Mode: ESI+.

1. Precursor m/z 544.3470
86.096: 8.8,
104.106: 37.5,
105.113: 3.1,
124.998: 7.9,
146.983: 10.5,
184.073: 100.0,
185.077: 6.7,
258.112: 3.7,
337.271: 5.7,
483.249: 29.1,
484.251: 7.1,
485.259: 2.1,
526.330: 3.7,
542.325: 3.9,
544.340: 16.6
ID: Likely the lipid LPC 20:4 (C28H50NO7P, [M+H]+). This scan alone may not settle the call. tR 6.5 min.
Peak assignments: 86.096 = C5H12N+; 104.106 = C5H14NO+; 124.998 = C2H6O4P+; 146.983 = C4H4O4P+; 337.271 = C21H37O3+; 544.340 = precursor

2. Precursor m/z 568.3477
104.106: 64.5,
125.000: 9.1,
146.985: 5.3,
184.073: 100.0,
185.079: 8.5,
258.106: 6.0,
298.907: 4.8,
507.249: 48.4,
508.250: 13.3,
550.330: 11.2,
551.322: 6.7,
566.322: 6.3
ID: Likely the lipid LPC 22:6 (C30H50NO7P, [M+H]+). tR 6.5 min.
Peak assignments: 104.106 = C5H14NO+; 125.000 = C2H6O4P+; 146.985 = C4H4O4P+; 550.330 = C30H49NO6P+ loss of H2O

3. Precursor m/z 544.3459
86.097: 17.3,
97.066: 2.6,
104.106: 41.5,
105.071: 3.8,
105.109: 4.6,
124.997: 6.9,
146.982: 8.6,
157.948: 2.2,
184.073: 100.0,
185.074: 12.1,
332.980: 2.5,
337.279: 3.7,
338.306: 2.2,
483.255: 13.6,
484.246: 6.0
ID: Likely the lipid LPC 20:4 (C28H50NO7P, [M+H]+). tR 6.5 min.
Peak assignments: 86.097 = C5H12N+; 104.106 = C5H14NO+; 124.997 = C2H6O4P+; 146.982 = C4H4O4P+

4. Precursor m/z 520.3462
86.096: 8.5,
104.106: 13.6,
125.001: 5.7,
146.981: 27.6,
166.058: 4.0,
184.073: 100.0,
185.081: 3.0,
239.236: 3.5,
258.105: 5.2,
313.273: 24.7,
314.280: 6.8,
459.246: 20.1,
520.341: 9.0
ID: Tentatively the lipid LPC 18:2 (C26H50NO7P, [M+H]+). tR 6.6 min.
Peak assignments: 86.096 = C5H12N+; 104.106 = C5H14NO+; 125.001 = C2H6O4P+; 313.273 = C19H37O3+; 520.341 = precursor

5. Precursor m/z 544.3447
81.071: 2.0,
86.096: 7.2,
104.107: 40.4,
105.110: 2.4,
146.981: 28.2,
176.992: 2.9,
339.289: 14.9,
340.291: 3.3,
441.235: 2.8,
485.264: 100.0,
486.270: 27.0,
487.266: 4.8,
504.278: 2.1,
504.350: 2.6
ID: Tentatively the lipid LPC 18:1 (C26H52NO7P, [M+Na]+). tR 6.8 min.
Peak assignments: 86.096 = C5H12N+; 104.107 = C5H14NO+; 485.264 = C23H43NaO7P+ loss of C3H9N

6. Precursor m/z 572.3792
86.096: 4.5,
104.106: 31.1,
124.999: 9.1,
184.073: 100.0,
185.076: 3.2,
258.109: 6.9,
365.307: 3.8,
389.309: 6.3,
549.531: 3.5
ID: Lipid LPC 22:4 (C30H54NO7P, [M+H]+); chains and positions are not fixed. This scan alone may not settle the call. tR 6.9 min.
Peak assignments: 86.096 = C5H12N+; 104.106 = C5H14NO+; 124.999 = C2H6O4P+

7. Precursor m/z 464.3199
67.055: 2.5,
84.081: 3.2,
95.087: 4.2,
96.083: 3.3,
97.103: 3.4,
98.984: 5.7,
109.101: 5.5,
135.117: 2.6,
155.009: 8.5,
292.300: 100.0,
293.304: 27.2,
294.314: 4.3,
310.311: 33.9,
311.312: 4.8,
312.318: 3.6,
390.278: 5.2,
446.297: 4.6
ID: Tentative composition C23H47NO6P+. This scan alone may not settle the call. tR 6.9 min.
Peak assignments: 95.087 = C7H11+; 98.984 = H4O4P+; 109.101 = C8H13+; 155.009 = C3H8O5P+; 292.300 = C20H38N+; 294.314 = C20H40N+; 310.311 = C20H40NO+; 446.297 = C23H45NO5P+ loss of H2O
Chance of each structure for C23H46NO6P [M+H]+: CCCCCC=CCC=CCCCCCCCCNCCOP(=O)(O)OCC(O)CO (in silico) 0.06; something else 0.94

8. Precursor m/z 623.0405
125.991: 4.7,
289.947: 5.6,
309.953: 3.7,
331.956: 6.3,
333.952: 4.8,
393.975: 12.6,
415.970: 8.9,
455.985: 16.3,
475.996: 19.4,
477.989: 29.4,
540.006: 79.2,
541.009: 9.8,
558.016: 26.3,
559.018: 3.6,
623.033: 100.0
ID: Reads as inorganic or metal-containing ion. This scan alone may not settle the call. tR 7.1 min.

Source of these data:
Source: Homo sapiens
Mass spectrometer: maXis
Preparation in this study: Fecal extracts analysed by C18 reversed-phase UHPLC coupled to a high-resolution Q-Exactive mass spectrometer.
Material: feces
Clinical group: Crohn's disease
Title: IBD Severity Part 2 Human Samples
